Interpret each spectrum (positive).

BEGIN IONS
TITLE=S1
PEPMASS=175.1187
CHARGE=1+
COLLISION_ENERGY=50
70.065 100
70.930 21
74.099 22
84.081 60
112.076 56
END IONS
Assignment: C6H15N4O2+; most likely C6H14N4O2 as [M+H]+. No structure assigned. The spectrum may be mixed. RT 373 s.
Structure candidates for C6H14N4O2 [M+H]+, most likely first: Arginine, NC(N)=NCCCC(N)C(=O)O 26%; none of these 74%

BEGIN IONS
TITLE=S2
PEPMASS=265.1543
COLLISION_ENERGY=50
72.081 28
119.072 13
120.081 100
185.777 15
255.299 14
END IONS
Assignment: Fragments: 120.081 C8H10N+, 72.081 C4H10N+. C14H21N2O3+; most likely C14H20N2O3 as [M+H]+. No structure assigned. RT 373 s.
Structure candidates for C14H20N2O3 [M+H]+, most likely first: Phenylalanylvaline, CC(C)C(NC(=O)C(N)Cc1ccccc1)C(=O)O 18%; Valylphenylalanine, CC(C)C(N)C(=O)NC(Cc1ccccc1)C(=O)O 6%; none of these 76%

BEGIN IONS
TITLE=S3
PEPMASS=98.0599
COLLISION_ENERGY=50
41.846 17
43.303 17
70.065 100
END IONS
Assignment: Losses from the precursor: CO to 70.065. Ion formula C5H8NO+; adduct and structure open. This scan alone may not settle the call. RT 374 s.

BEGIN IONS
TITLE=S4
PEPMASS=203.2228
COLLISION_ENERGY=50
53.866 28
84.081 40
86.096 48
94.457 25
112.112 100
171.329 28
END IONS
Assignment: C10H27N4+; most likely C10H26N4 as [M+H]+. No structure assigned. Some main peaks are unassigned, so the spectrum may be mixed. The spectrum may be mixed. RT 376 s.

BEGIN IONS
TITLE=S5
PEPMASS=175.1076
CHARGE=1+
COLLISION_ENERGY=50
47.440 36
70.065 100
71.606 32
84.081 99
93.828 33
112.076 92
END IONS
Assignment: Ion formula C7H15N2O3+; adduct and structure open. RT 378 s.
Structure candidates for C7H14N2O3 [M+H]+, most likely first: N-epsilon-Formyl-L-lysine, NC(CCCCNC=O)C(=O)O 14%; none of these 86%

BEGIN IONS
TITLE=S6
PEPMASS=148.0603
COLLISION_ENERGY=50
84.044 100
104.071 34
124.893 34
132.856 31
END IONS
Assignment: Losses from the precursor: CO2 to 104.071, CH2O2 + H2O to 84.044. Main product ions: 104.071 C4H10NO2+, 84.044 C4H6NO+. C5H10NO4+; most likely C5H9NO4 as [M+H]+. No structure assigned. The spectrum may be mixed. RT 379 s.
Structure candidates for C5H9NO4 [M+H]+, most likely first: glutamic acid, NC(CCC(=O)O)C(=O)O 32%; 4-Hydroxyglutamate semialdehyde, NC(CC(O)C=O)C(=O)O 4%; none of these 64%

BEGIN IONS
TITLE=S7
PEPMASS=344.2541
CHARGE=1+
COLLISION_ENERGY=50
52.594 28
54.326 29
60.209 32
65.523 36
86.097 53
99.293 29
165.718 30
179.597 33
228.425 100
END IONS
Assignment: Best ion formula, uncertain: C17H34N3O4+. This scan alone may not settle the call. Some main peaks are unassigned, so the spectrum may be mixed. RT 380 s.

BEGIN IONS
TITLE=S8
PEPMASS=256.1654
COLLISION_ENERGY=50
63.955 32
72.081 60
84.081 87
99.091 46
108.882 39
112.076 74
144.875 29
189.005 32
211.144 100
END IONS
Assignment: Losses from the precursor: CH3NO to 211.144. Best ion formula, uncertain: C12H22N3O3+. RT 381 s.

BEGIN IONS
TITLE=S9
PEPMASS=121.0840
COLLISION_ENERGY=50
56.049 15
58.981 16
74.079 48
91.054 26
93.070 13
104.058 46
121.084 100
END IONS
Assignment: Losses from the precursor: NH3 to 104.058. Ion formula C8H10N+; adduct and structure open. The selected precursor is its M+1 isotope peak. The spectrum may be mixed. RT 385 s.

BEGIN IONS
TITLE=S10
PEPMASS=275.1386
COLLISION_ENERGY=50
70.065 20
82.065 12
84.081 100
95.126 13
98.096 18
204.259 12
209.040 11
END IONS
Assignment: Fragments with one fitting formula: 98.096 C6H12N+, 84.081 C5H10N+, 70.065 C4H8N+. No confident formula. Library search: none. The spectrum may be mixed. RT 385 s.

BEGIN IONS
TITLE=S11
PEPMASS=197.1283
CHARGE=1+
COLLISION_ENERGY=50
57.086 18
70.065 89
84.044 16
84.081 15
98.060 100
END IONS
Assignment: C10H17N2O2+; most likely C10H16N2O2 as [M+H]+. No structure assigned. RT 387 s.

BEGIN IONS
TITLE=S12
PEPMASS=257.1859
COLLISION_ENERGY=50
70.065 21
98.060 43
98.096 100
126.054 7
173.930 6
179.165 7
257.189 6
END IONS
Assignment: Assigned ions: 98.096 C6H12N+, 98.060 C5H8NO+, 70.065 C4H8N+. Best ion formula, uncertain: C13H25N2O3+. The spectrum may be mixed. RT 389 s.

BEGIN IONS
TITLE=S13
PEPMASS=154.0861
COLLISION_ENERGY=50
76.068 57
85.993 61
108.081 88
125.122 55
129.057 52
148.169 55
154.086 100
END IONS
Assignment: Losses from the precursor: CH2O2 to 108.081. Best ion formula, uncertain: C8H12NO2+. Some main peaks are unassigned, so the spectrum may be mixed. RT 390 s.

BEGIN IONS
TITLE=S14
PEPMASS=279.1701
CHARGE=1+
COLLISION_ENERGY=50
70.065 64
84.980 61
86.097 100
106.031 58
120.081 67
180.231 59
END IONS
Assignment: [M+H]+ of C15H22N2O3; a weak lead is H-Leu-Phe-OH, CC(C)CC(N)C(=O)NC(Cc1ccccc1)C(=O)O or something close to it. RT 391 s.
Structure candidates for C15H22N2O3 [M+H]+, most likely first: H-Leu-Phe-OH, CC(C)CC(N)C(=O)NC(Cc1ccccc1)C(=O)O 16%; none of these 84%

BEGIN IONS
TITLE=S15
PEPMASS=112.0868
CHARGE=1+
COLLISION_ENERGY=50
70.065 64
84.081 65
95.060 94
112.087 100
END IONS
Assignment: Losses from the precursor: NH3 to 95.060. C5H10N3+; most likely C5H9N3 as [M+H]+. No structure assigned. The spectrum may be mixed. RT 396 s.

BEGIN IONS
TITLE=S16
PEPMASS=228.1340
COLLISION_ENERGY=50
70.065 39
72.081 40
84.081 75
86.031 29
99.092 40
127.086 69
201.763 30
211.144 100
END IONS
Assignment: Losses from the precursor: C5H7NO3 to 99.092. Ion formula C10H18N3O3+; adduct and structure open. This ion alone may not settle the call. The spectrum may be mixed. RT 396 s.

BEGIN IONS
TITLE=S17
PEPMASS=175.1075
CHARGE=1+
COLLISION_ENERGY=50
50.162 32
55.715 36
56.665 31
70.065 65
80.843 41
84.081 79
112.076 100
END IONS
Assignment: Fragments: 112.076 C6H10NO+, 84.081 C5H10N+, 70.065 C4H8N+. Ion formula C7H15N2O3+; adduct and structure open. RT 406 s.
Structure candidates for C7H14N2O3 [M+H]+, most likely first: N-epsilon-Formyl-L-lysine, NC(CCCCNC=O)C(=O)O 14%; none of these 86%

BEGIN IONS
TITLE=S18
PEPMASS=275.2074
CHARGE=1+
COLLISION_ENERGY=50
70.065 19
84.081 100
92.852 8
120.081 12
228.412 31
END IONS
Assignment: Best ion formula, uncertain: C12H27N4O3+. RT 406 s.

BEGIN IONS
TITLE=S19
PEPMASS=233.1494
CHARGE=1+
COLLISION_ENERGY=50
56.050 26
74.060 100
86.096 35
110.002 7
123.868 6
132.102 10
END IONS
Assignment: Fragment formulas: 86.096 C5H12N+, 74.060 C3H8NO+, 56.050 C3H6N+. C10H21N2O4+; most likely C10H20N2O4 as [M+H]+. No structure assigned. Class: Carboxylic acids and derivatives. RT 407 s.
Structure candidates for C10H20N2O4 [M+H]+, most likely first: Threonylleucine, CC(C)CC(NC(=O)C(N)C(C)O)C(=O)O 30%; Thr-Ile, CCC(C)C(NC(=O)C(N)C(C)O)C(=O)O 10%; none of these 60%

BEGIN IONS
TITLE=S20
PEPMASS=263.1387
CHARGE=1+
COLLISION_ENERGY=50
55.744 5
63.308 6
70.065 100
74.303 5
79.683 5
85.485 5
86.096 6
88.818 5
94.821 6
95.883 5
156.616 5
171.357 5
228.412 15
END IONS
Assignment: Fragments: 86.096 C5H12N+, 70.065 C4H8N+. Best ion formula, uncertain: C14H19N2O3+. RT 407 s.
Structure candidates for C14H18N2O3 [M+H]+, most likely first: Prolylyphenylalanine, O=C(O)C(Cc1ccccc1)NC(=O)C1CCCN1 18%; none of these 82%

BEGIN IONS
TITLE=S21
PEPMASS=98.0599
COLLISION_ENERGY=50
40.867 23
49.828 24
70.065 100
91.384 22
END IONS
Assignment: Losses from the precursor: CO to 70.065. [M+H-H2O]+ of C5H9NO2; best candidate, uncertain: Proline, O=C(O)C1CCCN1. This scan alone may not settle the call. RT 408 s.
Structure candidates for C5H9NO2 [M+H-H2O]+, most likely first: Proline, O=C(O)C1CCCN1 53%; none of these 47%

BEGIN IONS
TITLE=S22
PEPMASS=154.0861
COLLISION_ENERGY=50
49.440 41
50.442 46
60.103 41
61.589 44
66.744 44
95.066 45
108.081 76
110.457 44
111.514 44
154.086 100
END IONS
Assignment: Losses from the precursor: CH2O2 to 108.081. Best ion formula, uncertain: C8H12NO2+. This ion alone may not settle the call. Some main peaks are unassigned, so the spectrum may be mixed. RT 408 s.

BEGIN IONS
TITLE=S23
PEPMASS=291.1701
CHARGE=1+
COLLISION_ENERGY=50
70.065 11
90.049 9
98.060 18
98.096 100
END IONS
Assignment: Fragments: 98.096 C6H12N+, 98.060 C5H8NO+, 70.065 C4H8N+. [M+H]+ of C16H22N2O3; a weak lead is ethyl piperidinoacetylaminobenzoate, CCOC(=O)c1ccc(NC(=O)CN2CCCCC2)cc1 or something close to it. RT 408 s.
Structure candidates for C16H22N2O3 [M+H]+, most likely first: ethyl piperidinoacetylaminobenzoate, CCOC(=O)c1ccc(NC(=O)CN2CCCCC2)cc1 38%; CN1CCCCC1C(=O)NC(Cc1ccccc1)C(=O)O 5%; none of these 57%

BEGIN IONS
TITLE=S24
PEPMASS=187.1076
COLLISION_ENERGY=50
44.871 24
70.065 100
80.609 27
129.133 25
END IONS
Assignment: C8H15N2O3+; most likely C8H14N2O3 as [M+H]+. No structure assigned. This scan alone may not settle the call. RT 409 s.
Structure candidates for C8H14N2O3 [M+H]+, most likely first: H-pro-ala-oh, CC(NC(=O)C1CCCN1)C(=O)O 26%; none of these 74%

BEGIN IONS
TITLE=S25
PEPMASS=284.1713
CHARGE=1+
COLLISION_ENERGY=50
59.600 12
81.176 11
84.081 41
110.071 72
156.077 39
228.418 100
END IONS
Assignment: Ion formula C12H22N5O3+; adduct and structure open. RT 409 s.

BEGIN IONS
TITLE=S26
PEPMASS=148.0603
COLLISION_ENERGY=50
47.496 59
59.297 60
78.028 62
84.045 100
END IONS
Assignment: Losses from the precursor: CH2O2 + H2O to 84.045. Ion formula C5H10NO4+; adduct and structure open. This scan alone may not settle the call. Some main peaks are unassigned, so the spectrum may be mixed. The spectrum may be mixed. RT 411 s.

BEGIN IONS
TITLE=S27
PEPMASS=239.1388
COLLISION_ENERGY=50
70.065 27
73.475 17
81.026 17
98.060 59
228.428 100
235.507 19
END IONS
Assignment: Fragments: 98.060 C5H8NO+, 70.065 C4H8N+. Ion formula C12H19N2O3+; adduct and structure open. Some main peaks are unassigned, so the spectrum may be mixed. RT 416 s.

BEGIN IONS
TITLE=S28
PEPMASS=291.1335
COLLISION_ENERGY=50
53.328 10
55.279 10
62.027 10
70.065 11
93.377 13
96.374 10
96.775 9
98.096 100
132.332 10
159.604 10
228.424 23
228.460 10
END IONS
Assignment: Best ion formula, uncertain: C15H19N2O4+. The spectrum may be mixed. RT 416 s.

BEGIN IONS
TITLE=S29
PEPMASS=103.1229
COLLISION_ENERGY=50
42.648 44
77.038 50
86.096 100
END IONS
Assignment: Losses from the precursor: NH3 to 86.096. [M+H]+ of C5H14N2, probably Cadaverine, NCCCCCN. RT 419 s.
Structure candidates for C5H14N2 [M+H]+, most likely first: Cadaverine, NCCCCCN 84%; none of these 16%

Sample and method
Sample origin: Escherichia coli
Mass spectrometer: Thermo Orbitrap Exploris 240
Time: 4 h
Strain: clinical isolate
Dose: 4x MIC
Material: culture supernatant
Study: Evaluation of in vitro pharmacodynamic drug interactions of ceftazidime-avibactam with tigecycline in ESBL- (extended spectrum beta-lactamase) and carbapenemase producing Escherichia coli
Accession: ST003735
